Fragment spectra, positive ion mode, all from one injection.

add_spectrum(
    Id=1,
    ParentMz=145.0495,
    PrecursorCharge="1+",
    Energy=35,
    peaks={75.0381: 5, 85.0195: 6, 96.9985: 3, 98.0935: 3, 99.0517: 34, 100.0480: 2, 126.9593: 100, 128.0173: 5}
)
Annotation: Composition C6H9O4+; not identified further. Much of the strong signal is not assigned to this ion. RT 10.7 min.

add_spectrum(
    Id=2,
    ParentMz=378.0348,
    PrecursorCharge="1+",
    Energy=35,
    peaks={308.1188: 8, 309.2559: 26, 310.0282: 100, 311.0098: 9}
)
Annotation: Reads as inorganic or metal-containing ion. A better scan would help confirm this. (p = 0.78). RT 10.7 min.

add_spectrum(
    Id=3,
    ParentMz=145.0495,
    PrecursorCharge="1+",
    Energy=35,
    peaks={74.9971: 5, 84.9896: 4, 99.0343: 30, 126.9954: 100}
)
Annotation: Best ion formula, uncertain: C6H9O4+. A better scan would help confirm this. Much of the strong signal is not assigned to this ion. RT 10.7 min.

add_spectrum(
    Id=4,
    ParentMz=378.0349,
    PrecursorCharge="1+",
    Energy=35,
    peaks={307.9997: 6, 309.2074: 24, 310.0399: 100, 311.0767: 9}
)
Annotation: Reads as inorganic or metal-containing ion. A better scan would help confirm this. (p = 0.78). RT 10.8 min.

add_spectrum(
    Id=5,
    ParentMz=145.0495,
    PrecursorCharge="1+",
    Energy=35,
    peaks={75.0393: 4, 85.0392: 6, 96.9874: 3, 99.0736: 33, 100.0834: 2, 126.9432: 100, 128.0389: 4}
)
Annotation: Best ion formula, uncertain: C6H9O4+. A better scan would help confirm this. Much of the strong signal is not assigned to this ion. RT 10.8 min.

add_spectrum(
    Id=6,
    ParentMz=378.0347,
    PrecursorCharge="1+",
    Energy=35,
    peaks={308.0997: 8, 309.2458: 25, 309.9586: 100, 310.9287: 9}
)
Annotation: Reads as inorganic or metal-containing ion. A better scan would help confirm this. (p = 0.78). RT 10.8 min.

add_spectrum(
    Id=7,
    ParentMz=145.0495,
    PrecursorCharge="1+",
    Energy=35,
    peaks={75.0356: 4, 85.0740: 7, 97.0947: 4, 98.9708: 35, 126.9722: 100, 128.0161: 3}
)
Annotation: Best ion formula, uncertain: C6H9O4+. Much of the strong signal is not assigned to this ion. RT 10.8 min.

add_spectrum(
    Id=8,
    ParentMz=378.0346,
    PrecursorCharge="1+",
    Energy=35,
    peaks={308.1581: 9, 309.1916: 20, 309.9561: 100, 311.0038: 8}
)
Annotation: Reads as inorganic or metal-containing ion. A better scan would help confirm this. (p = 0.78). RT 10.8 min.

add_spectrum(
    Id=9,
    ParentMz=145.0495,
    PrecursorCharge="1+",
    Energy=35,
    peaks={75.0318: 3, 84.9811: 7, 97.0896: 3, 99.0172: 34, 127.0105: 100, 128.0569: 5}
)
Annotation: Best ion formula, uncertain: C6H9O4+. A better scan would help confirm this. Much of the strong signal is not assigned to this ion. RT 10.8 min.

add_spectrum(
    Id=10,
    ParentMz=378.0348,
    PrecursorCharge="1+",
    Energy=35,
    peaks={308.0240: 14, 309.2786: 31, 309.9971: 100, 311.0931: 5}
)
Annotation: Reads as inorganic or metal-containing ion. A better scan would help confirm this. (p = 0.78). RT 10.9 min.

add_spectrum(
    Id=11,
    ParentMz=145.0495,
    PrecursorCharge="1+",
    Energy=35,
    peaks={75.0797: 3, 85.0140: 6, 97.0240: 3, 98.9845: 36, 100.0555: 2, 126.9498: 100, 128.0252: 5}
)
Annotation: Best ion formula, uncertain: C6H9O4+. Much of the strong signal is not assigned to this ion. RT 10.9 min.

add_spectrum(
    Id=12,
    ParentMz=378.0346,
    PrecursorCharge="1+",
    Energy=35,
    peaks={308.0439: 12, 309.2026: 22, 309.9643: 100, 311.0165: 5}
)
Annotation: Reads as inorganic or metal-containing ion. A better scan would help confirm this. (p = 0.78). RT 10.9 min.

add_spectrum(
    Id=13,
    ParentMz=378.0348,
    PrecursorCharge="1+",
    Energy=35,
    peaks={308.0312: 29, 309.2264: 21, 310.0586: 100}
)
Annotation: Reads as inorganic or metal-containing ion. A better scan would help confirm this. (p = 0.78). RT 10.9 min.

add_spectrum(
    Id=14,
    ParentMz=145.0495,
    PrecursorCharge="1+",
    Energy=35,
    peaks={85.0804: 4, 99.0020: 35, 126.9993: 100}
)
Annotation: Best ion formula, uncertain: C6H9O4+. Much of the strong signal is not assigned to this ion. RT 10.9 min.

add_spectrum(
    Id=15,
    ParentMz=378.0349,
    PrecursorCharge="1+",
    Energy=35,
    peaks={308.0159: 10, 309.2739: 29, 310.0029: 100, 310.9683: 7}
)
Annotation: Reads as inorganic or metal-containing ion. A better scan would help confirm this. (p = 0.78). RT 11.0 min.

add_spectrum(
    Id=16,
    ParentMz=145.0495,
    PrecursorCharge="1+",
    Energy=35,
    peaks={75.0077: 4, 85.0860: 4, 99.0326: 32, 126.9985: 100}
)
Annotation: Best ion formula, uncertain: C6H9O4+. Much of the strong signal is not assigned to this ion. RT 11.0 min.

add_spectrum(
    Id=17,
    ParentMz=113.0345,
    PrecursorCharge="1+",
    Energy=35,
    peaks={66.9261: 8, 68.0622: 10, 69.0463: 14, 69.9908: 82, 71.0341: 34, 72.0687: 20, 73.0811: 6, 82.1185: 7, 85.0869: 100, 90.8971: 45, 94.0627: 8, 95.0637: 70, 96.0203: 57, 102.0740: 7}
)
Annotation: Best ion formula, uncertain: C4H5N2O2+. A better scan would help confirm this. Much of the strong signal is not assigned to this ion. RT 11.0 min.

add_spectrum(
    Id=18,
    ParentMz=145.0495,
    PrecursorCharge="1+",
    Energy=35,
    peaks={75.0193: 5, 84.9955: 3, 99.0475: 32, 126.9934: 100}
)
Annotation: Best ion formula, uncertain: C6H9O4+. Much of the strong signal is not assigned to this ion. RT 11.0 min.

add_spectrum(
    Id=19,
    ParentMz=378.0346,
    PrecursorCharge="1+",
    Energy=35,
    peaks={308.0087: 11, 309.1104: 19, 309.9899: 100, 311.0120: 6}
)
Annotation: Reads as inorganic or metal-containing ion. A better scan would help confirm this. (p = 0.78). RT 11.0 min.

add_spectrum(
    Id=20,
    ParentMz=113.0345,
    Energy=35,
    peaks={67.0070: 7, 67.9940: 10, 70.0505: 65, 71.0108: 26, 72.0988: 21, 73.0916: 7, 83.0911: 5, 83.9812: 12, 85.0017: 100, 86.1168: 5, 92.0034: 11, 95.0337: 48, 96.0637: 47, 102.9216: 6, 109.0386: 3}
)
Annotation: Best ion formula, uncertain: C4H5N2O2+. A better scan would help confirm this. Much of the strong signal is not assigned to this ion. RT 11.0 min.

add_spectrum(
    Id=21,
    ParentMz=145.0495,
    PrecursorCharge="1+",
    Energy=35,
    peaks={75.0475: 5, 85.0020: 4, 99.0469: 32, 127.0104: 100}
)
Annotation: Best ion formula, uncertain: C6H9O4+. A better scan would help confirm this. Much of the strong signal is not assigned to this ion. RT 11.0 min.

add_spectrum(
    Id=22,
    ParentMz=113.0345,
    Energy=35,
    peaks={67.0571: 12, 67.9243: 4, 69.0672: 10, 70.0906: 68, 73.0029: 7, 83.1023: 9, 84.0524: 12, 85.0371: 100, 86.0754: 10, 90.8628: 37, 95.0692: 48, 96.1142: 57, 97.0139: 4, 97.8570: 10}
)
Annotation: Best ion formula, uncertain: C4H5N2O2+. A better scan would help confirm this. Much of the strong signal is not assigned to this ion. RT 11.1 min.

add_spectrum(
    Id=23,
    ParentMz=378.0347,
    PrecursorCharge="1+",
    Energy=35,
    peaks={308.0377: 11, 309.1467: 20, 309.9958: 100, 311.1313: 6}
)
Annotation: Reads as inorganic or metal-containing ion. A better scan would help confirm this. (p = 0.78). RT 11.1 min.

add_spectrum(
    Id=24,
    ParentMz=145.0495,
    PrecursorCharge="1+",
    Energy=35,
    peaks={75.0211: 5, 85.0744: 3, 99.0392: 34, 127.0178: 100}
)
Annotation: Best ion formula, uncertain: C6H9O4+. A better scan would help confirm this. Much of the strong signal is not assigned to this ion. RT 11.1 min.

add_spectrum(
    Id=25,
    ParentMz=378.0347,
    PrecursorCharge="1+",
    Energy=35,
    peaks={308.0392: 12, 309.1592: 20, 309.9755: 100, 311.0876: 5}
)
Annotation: Reads as inorganic or metal-containing ion. A better scan would help confirm this. (p = 0.78). RT 11.1 min.

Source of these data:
Listed for the study as a whole: Jatropha curcas, blank sample
Instrument: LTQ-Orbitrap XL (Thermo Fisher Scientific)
Sample: tissue: fruit; dev stage: stage 2; organism: Jatropha curcas; isolate: KDRI2022_SE15_JC0002
Project: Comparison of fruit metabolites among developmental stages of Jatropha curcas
